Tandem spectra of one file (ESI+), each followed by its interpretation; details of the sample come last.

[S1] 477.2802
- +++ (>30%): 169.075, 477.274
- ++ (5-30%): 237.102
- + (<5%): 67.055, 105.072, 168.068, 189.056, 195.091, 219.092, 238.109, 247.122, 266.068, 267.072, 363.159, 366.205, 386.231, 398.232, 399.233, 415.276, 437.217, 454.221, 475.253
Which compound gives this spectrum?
By mass alone: 67.055 C5H7+. Ranked ion formulas (unconfirmed): C29H37N2O4+ 0.36. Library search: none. RT 6.1 min.

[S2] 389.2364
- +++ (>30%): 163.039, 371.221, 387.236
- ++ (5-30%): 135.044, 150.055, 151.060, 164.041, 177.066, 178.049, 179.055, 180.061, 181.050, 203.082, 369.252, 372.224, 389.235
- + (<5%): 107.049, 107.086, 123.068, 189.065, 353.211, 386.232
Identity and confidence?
Losses from the precursor: H2O to 371.221. Ion formula C23H33O5+; adduct and structure open. RT 6.2 min.

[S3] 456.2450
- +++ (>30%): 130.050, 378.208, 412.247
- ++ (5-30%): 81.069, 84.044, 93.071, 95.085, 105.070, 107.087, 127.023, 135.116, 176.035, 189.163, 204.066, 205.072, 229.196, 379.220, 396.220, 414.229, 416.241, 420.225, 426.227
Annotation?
Losses from the precursor: C2H2O to 414.229, C2H4O2 to 396.220. Assigned ions: 396.220 C21H34NO4S+, 378.208 C21H32NO3S+, 229.196 C17H25+, 130.050 C5H8NO3+, 93.071 C7H9+, 81.069 C6H9+. Tentative composition C23H38NO6S+. RT 6.2 min.

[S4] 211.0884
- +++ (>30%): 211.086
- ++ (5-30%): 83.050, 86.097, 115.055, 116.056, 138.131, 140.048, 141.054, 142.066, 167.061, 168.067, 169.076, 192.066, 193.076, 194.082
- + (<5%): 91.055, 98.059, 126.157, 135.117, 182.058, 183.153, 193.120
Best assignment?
Losses from the precursor: H2O to 193.076, C2H2O to 169.076. Ion formula C13H11N2O+; adduct and structure open. A better scan would help confirm this. RT 6.3 min.

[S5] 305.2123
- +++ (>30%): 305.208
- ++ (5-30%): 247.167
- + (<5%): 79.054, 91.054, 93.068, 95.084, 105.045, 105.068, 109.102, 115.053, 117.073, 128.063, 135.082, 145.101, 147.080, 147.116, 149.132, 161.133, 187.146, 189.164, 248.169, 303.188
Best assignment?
Tentative composition C19H29O3+. A better scan would help confirm this. RT 6.3 min.

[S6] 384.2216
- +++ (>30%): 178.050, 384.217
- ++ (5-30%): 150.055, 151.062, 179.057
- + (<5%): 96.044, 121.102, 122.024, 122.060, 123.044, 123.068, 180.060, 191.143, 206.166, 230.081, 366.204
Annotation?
[M+H]+ of C23H29NO4; a weak lead is Chartarlactam E, CC1CCC2C(C)(C)C(=O)CCC2(C)C12Cc1c(O)cc3c(c1O2)CNC3=O or something close to it. Likely class: Isoindoles and derivatives. RT 6.3 min.
Structure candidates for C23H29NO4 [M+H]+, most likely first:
- Chartarlactam E, CC1CCC2C(C)(C)C(=O)CCC2(C)C12Cc1c(O)cc3c(c1O2)CNC3=O, p=0.14
- CC1CCC2C(C)(C)C(=O)CCC23Oc2c(cc(O)c4c2CNC4=O)CC13C, p=0.08
- CC1CCC2C(C)(C)C3OC3CC23Oc2c(c(O)cc4c2CNC4=O)CC13C, p=0.06
- something else, p=0.72

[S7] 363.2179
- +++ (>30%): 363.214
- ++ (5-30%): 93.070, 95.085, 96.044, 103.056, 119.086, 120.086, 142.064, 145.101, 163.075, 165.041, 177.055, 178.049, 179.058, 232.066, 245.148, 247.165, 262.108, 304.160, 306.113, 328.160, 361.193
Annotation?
By mass alone: 145.101 C11H13+, 142.064 C10H8N+, 119.086 C9H11+, 95.085 C7H11+, 93.070 C7H9+. Formula: undetermined. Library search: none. RT 6.4 min.

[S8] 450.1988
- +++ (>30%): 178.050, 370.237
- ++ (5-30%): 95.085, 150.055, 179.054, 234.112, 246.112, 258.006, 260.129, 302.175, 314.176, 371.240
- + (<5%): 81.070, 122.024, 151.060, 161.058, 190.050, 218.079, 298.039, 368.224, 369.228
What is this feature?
Losses from the precursor: SO3 to 370.237. Peaks explained: 370.237 C23H32NO3+, 234.112 C13H16NO3+, 178.050 C9H8NO3+. [M+H]+ of C23H31NO6S; a weak lead is Chartarutine C, CC(C)=CCCC(C)=CCCC(C)=CCc1c(O)cc2c(c1OS(=O)(=O)O)CNC2=O or something close to it. RT 6.5 min.
Structure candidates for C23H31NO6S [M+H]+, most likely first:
- Chartarutine C, CC(C)=CCCC(C)=CCCC(C)=CCc1c(O)cc2c(c1OS(=O)(=O)O)CNC2=O, p=0.11
- something else, p=0.89

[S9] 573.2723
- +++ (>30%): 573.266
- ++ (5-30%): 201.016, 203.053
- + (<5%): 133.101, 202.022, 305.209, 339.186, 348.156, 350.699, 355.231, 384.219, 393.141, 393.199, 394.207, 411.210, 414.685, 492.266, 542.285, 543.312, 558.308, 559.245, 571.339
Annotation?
Tentative composition C29H42NaO10+. RT 6.5 min.

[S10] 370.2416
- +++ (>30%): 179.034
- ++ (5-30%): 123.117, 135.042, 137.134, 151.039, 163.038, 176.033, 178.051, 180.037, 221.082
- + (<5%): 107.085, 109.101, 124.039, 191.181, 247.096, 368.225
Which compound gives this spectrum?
Ion formula C23H32NO3+; adduct and structure open. A better scan would help confirm this. Some main peaks are unassigned, so the spectrum may be mixed. RT 6.6 min.

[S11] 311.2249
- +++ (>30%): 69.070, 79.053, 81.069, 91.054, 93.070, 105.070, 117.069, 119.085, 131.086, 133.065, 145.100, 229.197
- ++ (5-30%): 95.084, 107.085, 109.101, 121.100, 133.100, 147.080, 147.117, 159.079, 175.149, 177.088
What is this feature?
Tentative composition C19H27N4+. RT 6.6 min.

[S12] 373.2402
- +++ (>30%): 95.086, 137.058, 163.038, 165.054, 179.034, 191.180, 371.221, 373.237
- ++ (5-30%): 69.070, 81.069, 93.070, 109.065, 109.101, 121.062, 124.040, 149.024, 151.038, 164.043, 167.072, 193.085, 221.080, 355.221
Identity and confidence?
Assigned ions: 191.180 C14H23+, 179.034 C9H7O4+, 165.054 C9H9O3+, 163.038 C9H7O3+, 137.058 C8H9O2+, 95.086 C7H11+. Tentatively LL-Z1272.Episilon, CC(=CCc1c(O)cc(C)c(C=O)c1O)CCC1(C)C(C)CCC(=O)C1C (C23H32O4, [M+H]+). RT 6.6 min.
Structure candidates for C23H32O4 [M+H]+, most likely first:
- LL-Z1272.Episilon, CC(=CCc1c(O)cc(C)c(C=O)c1O)CCC1(C)C(C)CCC(=O)C1C, p=0.50
- Dysidphenol A, COC(=O)c1cc(O)c2c(c1)CC1(O2)C(C)CCC2C(C)(C)CCCC21C, p=0.05
- CC1CCC2(C)C(C)(C)CCCC2(C)C1=Cc1cc(O)c(O)c(C=O)c1O, p=0.05
- COc1cc2c(c(C=O)c1O)OC1(C2)C(C)CCC2C(C)(C)CCCC21C (in silico), p=0.03
- something else, p=0.37

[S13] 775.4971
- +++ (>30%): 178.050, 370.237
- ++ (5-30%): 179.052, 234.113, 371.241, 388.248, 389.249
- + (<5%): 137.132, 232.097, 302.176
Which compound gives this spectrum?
Ion C46H67N2O8+, likely [2M+H]+ of C23H33NO4; structure open. Another ion of the same compound would help confirm this. RT 6.8 min.

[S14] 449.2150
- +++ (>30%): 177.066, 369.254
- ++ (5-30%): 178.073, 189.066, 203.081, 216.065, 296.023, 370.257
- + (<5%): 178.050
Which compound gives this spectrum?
Losses from the precursor: SO3 to 369.254. Ion C23H33N2O5S+, likely [M+H]+ of C23H32N2O5S; structure open. RT 6.9 min.
Structure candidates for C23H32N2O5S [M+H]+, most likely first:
- Chartarutine D, CC(C)=CCCC(C)=CCCC(C)=CCc1c(O)cc2c(c1OS(=O)(=O)O)CN=C2N, p=0.49
- something else, p=0.51

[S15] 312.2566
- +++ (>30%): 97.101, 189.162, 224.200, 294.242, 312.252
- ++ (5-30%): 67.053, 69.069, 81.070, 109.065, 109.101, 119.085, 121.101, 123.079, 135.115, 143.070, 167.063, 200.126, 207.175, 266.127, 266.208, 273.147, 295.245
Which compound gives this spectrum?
Losses from the precursor: H2O to 294.242. Tentative composition C18H34NO3+. A better scan would help confirm this. RT 6.9 min.

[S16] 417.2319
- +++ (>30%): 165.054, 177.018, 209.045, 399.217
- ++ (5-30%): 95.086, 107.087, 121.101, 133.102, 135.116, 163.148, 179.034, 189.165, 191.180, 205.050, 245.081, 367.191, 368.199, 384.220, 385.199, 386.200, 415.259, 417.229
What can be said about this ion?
Losses from the precursor: H2O to 399.217. Fragments: 399.217 C24H31O5+, 209.045 C10H9O5+, 177.018 C9H5O4+. Ion C24H33O6+, likely [M+H]+ of C24H32O6; structure open. RT 7.0 min.
Structure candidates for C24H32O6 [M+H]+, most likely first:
- Stachartin G, COC1OC(=O)c2c1cc(O)c1c2OC2(C1)C(C)CCC1C(C)(C)C(O)CCC12C, p=0.26
- something else, p=0.74

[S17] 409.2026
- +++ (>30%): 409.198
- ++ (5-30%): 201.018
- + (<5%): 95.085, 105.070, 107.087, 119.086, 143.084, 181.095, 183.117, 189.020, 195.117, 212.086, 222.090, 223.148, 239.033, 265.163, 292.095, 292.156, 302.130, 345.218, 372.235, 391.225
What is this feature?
Ion formula C23H30NaO5+; adduct and structure open. Another ion of the same compound would help confirm this. RT 7.0 min.

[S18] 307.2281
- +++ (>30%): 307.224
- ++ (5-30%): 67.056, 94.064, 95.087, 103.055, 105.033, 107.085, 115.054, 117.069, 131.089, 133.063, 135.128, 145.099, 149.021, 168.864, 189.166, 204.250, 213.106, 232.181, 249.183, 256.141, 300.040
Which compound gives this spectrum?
Ion formula C17H32NaO3+; adduct and structure open. Another ion of the same compound would help confirm this. RT 7.1 min.

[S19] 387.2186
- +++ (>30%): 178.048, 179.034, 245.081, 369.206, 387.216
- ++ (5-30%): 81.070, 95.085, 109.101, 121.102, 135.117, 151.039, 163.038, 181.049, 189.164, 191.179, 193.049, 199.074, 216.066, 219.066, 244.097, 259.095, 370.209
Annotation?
Ion C23H31O5+, likely [M+H]+ of C23H30O5; structure open. RT 7.1 min.

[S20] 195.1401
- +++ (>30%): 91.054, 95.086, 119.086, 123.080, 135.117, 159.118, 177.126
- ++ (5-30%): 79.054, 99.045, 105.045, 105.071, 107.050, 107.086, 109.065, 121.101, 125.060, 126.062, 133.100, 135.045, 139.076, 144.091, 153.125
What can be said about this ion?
Losses from the precursor: C4H8 to 139.076, C2H4O2 to 135.117. By mass alone: 125.060 C7H9O2+, 119.086 C9H11+, 107.086 C8H11+, 107.050 C7H7O+, 105.071 C8H9+. Formula: undetermined. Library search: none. RT 7.1 min.

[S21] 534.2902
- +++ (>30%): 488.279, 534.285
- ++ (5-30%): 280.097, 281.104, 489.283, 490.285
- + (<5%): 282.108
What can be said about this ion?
Losses from the precursor: CH2O2 to 488.279. Assigned ions: 488.279 C31H38NO4+, 280.097 C17H14NO3+. [M+H]+ of C32H39NO6; a weak lead is CC1CCC2C(C)(C)C(O)CCC2(C)C12Cc1c(O)cc3c(c1O2)CN(C(Cc1ccccc1)C(=O)O)C3=O or something close to it. Likely class: Carboxylic acids and derivatives. RT 7.1 min.
Structure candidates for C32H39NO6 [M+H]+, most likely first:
- CC1CCC2C(C)(C)C(O)CCC2(C)C12Cc1c(O)cc3c(c1O2)CN(C(Cc1ccccc1)C(=O)O)C3=O, p=0.40
- CC1CCC2C(C)(C)C(O)CCC23Oc2c(c(OCc4ccccc4)cc4c2CN(CC(=O)O)C4=O)CC13C, p=0.17
- something else, p=0.43

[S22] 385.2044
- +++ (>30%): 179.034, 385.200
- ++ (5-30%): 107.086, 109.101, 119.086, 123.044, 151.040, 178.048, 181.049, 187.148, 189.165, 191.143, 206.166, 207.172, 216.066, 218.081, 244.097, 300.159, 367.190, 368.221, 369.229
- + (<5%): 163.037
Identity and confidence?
Losses from the precursor: H2O to 367.190. Ion C23H29O5+, likely [M+H]+ of C23H28O5; structure open. RT 7.4 min.

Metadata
Organism or sample type: Stachybotrys
Instrument: Xevo G2 Q-Tof
Study: Stachybotrys at
MassIVE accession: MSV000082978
